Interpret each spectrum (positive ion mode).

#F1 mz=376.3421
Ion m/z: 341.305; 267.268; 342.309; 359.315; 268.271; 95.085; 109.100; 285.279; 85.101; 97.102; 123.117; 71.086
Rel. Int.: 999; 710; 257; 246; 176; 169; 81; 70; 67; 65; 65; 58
ann: C21H41O3+; C18H35O+; -; C21H43O4+; -; C7H11+; C8H13+; C18H37O2+; C6H13+; C7H13+; C9H15+; C5H11+
ID: C21H46NO4+; most likely C21H42O4 as [M+NH4]+. No structure assigned. Class: Glycerolipids. RT = 15.5 min

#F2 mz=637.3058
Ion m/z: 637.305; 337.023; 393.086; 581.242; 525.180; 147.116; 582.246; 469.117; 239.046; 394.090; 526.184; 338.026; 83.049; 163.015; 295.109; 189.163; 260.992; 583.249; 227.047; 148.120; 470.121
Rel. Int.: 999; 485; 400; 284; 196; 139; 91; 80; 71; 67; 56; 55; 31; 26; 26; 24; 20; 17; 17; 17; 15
ann: precursor; C11H15O8P2+; C15H23O8P2+; C29H43O8P2+; C25H35O8P2+; C11H15+; -; C21H27O8P2+; C11H12O4P+; -; -; -; C5H7O+; C5H8O4P+; C15H20O4P+; C14H21+; C5H11O8P2+; -; -; -; -
ID: Tentative composition C33H51O8P2+. RT = 14.9 min.
Ranked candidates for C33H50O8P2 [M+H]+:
- CC(C)(C)c1ccc(OP2(=O)OCC3(CO2)COP(=O)(Oc2ccc(C(C)(C)C)cc2C(C)(C)C)OC3)c(C(C)(C)C)c1: 47%
- other: 53%

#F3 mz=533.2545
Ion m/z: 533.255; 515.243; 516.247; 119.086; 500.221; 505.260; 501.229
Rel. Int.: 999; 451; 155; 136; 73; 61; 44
ann: precursor; C33H31N4O2+; -; C9H11+; C32H28N4O2+•; C32H33N4O2+; C32H29N4O2+
ID: C33H33N4O3+; most likely C33H32N4O3 as [M+H]+. No structure assigned. RT = 15.1 min

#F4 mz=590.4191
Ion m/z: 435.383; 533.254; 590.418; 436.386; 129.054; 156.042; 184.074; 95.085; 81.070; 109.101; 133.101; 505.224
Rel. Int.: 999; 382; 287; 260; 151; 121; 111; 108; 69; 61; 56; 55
ann: C28H51O3+; -; precursor; -; C6H9O3+; C3H11NO4P+; -; C7H11+; C6H9+; C8H13+; C10H13+; -
ID: C31H61NO7P+; most likely C31H60NO7P as [M+H]+. No structure assigned. A better scan would help confirm this. RT = 14.9 min

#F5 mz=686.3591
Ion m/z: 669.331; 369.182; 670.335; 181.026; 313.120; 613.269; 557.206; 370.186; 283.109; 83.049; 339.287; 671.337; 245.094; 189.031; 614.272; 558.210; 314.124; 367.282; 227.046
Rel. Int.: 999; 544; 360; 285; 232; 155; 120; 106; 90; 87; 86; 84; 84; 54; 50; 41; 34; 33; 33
ann: C34H55O9P2+; C19H30O5P+; -; C5H10O5P+; C15H22O5P+; C30H47O9P2+; C26H39O9P2+; -; C14H20O4P+; C5H7O+; -; -; C11H18O4P+; C7H10O4P+; -; -; -; -; -
ID: C34H58NO9P2+; most likely C34H54O9P2 as [M+NH4]+. No structure assigned. RT = 14.8 min

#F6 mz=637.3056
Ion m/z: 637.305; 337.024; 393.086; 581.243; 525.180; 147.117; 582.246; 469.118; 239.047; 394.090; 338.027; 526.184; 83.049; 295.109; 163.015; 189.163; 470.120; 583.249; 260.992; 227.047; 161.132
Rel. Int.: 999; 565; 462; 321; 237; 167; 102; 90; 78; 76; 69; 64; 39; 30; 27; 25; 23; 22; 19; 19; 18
ann: precursor; C11H15O8P2+; C15H23O8P2+; C29H43O8P2+; C25H35O8P2+; C11H15+; -; C21H27O8P2+; C11H12O4P+; -; -; -; C5H7O+; C15H20O4P+; C5H8O4P+; C14H21+; -; -; -; -; -
ID: Tentative composition C33H51O8P2+. RT = 15.0 min.
Ranked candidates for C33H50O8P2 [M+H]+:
- CC(C)(C)c1ccc(OP2(=O)OCC3(CO2)COP(=O)(Oc2ccc(C(C)(C)C)cc2C(C)(C)C)OC3)c(C(C)(C)C)c1: 47%
- other: 53%

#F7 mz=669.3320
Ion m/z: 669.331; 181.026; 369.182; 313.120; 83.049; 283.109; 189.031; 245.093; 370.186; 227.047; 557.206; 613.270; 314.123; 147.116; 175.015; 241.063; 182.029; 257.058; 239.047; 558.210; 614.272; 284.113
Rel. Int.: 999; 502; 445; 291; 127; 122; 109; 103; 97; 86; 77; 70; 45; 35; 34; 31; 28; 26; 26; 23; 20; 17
ann: precursor; C5H10O5P+; C19H30O5P+; C15H22O5P+; C5H7O+; C14H20O4P+; C7H10O4P+; C11H18O4P+; -; C10H12O4P+; C26H39O9P2+; C30H47O9P2+; -; C11H15+; C6H8O4P+; C11H14O4P+; -; C11H14O5P+; C11H12O4P+; -; -; -
ID: Tentative composition C34H55O9P2+. RT = 14.8 min

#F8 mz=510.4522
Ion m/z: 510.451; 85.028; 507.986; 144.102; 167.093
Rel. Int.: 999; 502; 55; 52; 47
ann: precursor; C4H5O2+; -; C7H14NO2+; -
ID: Tentative composition C31H60NO4+. Class: Fatty Acyls. RT = 15.4 min

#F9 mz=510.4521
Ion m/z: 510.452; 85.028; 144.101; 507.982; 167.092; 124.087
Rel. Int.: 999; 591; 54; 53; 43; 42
ann: precursor; C4H5O2+; -; -; -; -
ID: Tentative composition C31H60NO4+. Class: Fatty Acyls. RT = 15.4 min

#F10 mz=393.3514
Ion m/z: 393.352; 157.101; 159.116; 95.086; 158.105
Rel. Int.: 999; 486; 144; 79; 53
ann: precursor; C12H13+; C12H15+; C7H11+; -
ID: Tentative composition C29H45+. Another ion of the same compound would help confirm this. RT = 14.7 min

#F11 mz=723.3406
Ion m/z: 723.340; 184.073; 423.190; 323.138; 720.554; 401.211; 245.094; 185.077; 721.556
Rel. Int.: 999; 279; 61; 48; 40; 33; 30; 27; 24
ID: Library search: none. Ranked ion formulas (unconfirmed): C44H48N2NaO6+, score 0.09. RT = 14.7 min

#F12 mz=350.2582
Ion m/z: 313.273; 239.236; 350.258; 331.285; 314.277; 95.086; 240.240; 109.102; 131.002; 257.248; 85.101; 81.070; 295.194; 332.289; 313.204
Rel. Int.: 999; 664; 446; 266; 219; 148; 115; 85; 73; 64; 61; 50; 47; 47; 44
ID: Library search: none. No formula scored well. Low-mass fragments fit 109.102 C8H13+, 95.086 C7H11+, 85.101 C6H13+, 81.070 C6H9+. RT = 14.1 min

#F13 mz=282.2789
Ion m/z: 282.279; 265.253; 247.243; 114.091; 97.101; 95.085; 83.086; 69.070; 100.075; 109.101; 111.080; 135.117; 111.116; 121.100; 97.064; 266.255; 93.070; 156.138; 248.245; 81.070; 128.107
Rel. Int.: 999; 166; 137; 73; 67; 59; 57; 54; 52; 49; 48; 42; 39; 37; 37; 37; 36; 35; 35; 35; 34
ann: precursor; C18H33O+; C18H31+; C6H12NO+; C7H13+; C7H11+; C6H11+; C5H9+; C5H10NO+; C8H13+; C7H11O+; C10H15+; C8H15+; -; C6H9O+; -; C7H9+; C9H18NO+; -; C6H9+; C7H14NO+
ID: Tentatively the lipid FA 18:1 amide (C18H35NO, [M+H]+). RT = 14.0 min

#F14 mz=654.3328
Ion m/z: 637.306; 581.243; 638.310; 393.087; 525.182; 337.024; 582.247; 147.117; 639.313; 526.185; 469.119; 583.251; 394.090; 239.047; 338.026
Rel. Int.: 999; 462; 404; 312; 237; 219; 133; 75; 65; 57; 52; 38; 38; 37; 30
ann: C33H51O8P2+; C29H43O8P2+; -; C15H23O8P2+; C25H35O8P2+; C11H15O8P2+; -; C11H15+; -; -; C21H27O8P2+; -; -; -; -
ID: Tentative composition C33H54NO8P2+. This spectrum alone may not be enough to confirm it. RT = 15.0 min.
Ranked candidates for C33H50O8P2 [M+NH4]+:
- CC(C)(C)c1ccc(OP2(=O)OCC3(CO2)COP(=O)(Oc2ccc(C(C)(C)C)cc2C(C)(C)C)OC3)c(C(C)(C)C)c1: 34%
- other: 66%

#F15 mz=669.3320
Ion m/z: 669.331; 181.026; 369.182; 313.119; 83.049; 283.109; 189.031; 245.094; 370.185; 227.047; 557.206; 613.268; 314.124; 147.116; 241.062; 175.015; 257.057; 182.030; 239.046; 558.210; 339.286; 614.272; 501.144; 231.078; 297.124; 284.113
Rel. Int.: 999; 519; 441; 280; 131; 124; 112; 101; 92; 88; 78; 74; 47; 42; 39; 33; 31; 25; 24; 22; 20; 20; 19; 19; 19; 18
ann: precursor; C5H10O5P+; C19H30O5P+; C15H22O5P+; C5H7O+; C14H20O4P+; C7H10O4P+; C11H18O4P+; -; C10H12O4P+; C26H39O9P2+; C30H47O9P2+; -; C11H15+; C11H14O4P+; C6H8O4P+; C11H14O5P+; -; C11H12O4P+; -; -; -; -; -; -; -
ID: Tentative composition C34H55O9P2+. RT = 14.8 min

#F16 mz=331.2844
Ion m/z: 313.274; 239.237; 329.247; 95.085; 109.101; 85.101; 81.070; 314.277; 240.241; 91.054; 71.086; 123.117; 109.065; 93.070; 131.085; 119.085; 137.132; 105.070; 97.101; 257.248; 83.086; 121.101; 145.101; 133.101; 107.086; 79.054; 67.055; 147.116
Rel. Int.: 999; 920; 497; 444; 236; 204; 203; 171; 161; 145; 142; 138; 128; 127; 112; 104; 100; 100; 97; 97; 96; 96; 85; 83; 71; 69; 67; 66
ann: C19H37O3+; C16H31O+; -; C7H11+; C8H13+; C6H13+; C6H9+; -; -; C7H7+; C5H11+; C9H15+; C7H9O+; C7H9+; C10H11+; C9H11+; C10H17+; C8H9+; C7H13+; C16H33O2+; C6H11+; C9H13+; C11H13+; C10H13+; C8H11+; C6H7+; C5H7+; C11H15+
ID: Tentatively the lipid MG 16:0 (C19H38O4, [M+H]+). RT = 14.2 min

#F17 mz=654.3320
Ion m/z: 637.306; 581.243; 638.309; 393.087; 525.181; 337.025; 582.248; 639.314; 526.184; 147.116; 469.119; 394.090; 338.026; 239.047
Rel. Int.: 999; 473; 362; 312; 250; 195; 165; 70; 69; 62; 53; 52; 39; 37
ann: C33H51O8P2+; C29H43O8P2+; -; C15H23O8P2+; C25H35O8P2+; -; -; -; -; C11H15+; C21H27O8P2+; -; -; -
ID: Tentative composition C33H54NO8P2+. This spectrum alone may not be enough to confirm it. RT = 15.0 min.
Ranked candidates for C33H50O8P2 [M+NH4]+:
- CC(C)(C)c1ccc(OP2(=O)OCC3(CO2)COP(=O)(Oc2ccc(C(C)(C)C)cc2C(C)(C)C)OC3)c(C(C)(C)C)c1: 34%
- other: 66%

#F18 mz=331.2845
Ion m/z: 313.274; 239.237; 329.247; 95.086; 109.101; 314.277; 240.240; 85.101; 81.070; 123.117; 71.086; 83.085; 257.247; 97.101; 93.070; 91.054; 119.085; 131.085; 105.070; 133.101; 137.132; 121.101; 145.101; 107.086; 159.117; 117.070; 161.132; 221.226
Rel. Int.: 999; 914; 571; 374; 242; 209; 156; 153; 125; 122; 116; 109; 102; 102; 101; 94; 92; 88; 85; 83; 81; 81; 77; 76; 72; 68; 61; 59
ann: C19H37O3+; C16H31O+; -; C7H11+; C8H13+; -; -; C6H13+; C6H9+; C9H15+; C5H11+; C6H11+; C16H33O2+; C7H13+; C7H9+; C7H7+; C9H11+; C10H11+; C8H9+; C10H13+; C10H17+; C9H13+; C11H13+; C8H11+; C12H15+; C9H9+; C12H17+; C16H29+
ID: Tentatively the lipid MG 16:0 (C19H38O4, [M+H]+). RT = 14.2 min

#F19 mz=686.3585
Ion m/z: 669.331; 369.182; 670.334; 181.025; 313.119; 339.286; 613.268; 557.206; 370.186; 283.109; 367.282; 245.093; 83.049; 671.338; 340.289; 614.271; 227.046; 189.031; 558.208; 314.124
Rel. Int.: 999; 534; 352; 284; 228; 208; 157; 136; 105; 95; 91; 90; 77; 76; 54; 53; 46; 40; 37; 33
ann: C34H55O9P2+; C19H30O5P+; -; C5H10O5P+; C15H22O5P+; -; C30H47O9P2+; C26H39O9P2+; -; C14H20O4P+; -; C11H18O4P+; C5H7O+; -; -; -; C10H12O4P+; -; -; -
ID: C34H58NO9P2+; most likely C34H54O9P2 as [M+NH4]+. No structure assigned. RT = 14.8 min

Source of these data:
Organism: Suberea (sponge)
This injection: material: frozen sponge tissue; setting: Solomon Islands; method: C18 reversed phase, positive ESI, Bruker ImpactII Qq-TOF; extract: dichloromethane-methanol (1:1)
Dataset: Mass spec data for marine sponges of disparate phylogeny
Keywords: Marine sponge, Natural products
Repository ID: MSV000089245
